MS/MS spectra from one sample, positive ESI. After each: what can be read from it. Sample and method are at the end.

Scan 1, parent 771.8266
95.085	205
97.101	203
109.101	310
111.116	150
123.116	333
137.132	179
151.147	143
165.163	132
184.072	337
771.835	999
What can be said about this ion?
Fragments with one fitting formula: 165.163 C12H21+, 151.147 C11H19+, 137.132 C10H17+, 123.116 C9H15+, 111.116 C8H15+, 109.101 C8H13+, 97.101 C7H13+, 95.085 C7H11+. RT = 73.2 min

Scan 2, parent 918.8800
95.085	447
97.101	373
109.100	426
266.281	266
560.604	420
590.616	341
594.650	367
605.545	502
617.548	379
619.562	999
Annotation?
Best ion formula, uncertain: C59H116NO5+. RT = 73.3 min.
Peak formulas, by exact mass: 619.562 C40H75O4+; 605.545 C39H73O4+; 594.650 C40H84NO+; 266.281 C18H36N+; 109.100 C8H13+; 97.101 C7H13+; 95.085 C7H11+

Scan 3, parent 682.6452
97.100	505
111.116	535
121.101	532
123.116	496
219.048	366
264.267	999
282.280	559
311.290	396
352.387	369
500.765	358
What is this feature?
Best ion formula, uncertain: C46H84NO2+. RT = 73.3 min

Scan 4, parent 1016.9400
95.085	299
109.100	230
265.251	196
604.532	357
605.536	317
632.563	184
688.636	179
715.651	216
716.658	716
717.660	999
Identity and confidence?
Best ion formula, uncertain: C65H124NO6+. The selected precursor is its M+2 isotope peak. RT = 73.4 min

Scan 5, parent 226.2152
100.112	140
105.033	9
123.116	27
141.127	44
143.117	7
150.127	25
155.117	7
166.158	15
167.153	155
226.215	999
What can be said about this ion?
Best ion formula, uncertain: C14H28NO+. A better scan would help confirm this. RT = 73.5 min.
Peak formulas, by exact mass: 226.215 precursor; 166.158 C11H20N+ (loss of C3H8O); 141.127 C9H17O+ (loss of C5H11N); 123.116 C9H15+ (loss of C5H13NO); 100.112 C6H14N+ (loss of C8H14O)

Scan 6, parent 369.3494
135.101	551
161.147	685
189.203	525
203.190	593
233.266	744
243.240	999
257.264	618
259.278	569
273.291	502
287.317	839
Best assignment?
Ion formula C27H45+; adduct and structure open. A better scan would help confirm this. Much of the strong signal is not assigned to this ion. RT = 73.5 min

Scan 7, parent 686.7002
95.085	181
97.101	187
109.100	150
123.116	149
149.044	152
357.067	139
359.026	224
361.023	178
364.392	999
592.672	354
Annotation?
Fragments with one fitting formula: 123.116 C9H15+, 109.100 C8H13+, 97.101 C7H13+, 95.085 C7H11+. RT = 73.6 min

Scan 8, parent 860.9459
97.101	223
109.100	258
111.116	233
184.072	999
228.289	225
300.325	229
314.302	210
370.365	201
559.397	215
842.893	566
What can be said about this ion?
Fragments with one fitting formula: 111.116 C8H15+, 109.100 C8H13+, 97.101 C7H13+. RT = 73.7 min

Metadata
Sample origin: Homo sapiens
MS platform: LTQ Orbitrap Velos
Method: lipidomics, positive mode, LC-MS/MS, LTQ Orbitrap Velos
Material: primary human airway epithelial cells
Treatment: icMERS-CoV infection
Extract: MPLEx chloroform/methanol, lipid phase
Time: 48 h
Project: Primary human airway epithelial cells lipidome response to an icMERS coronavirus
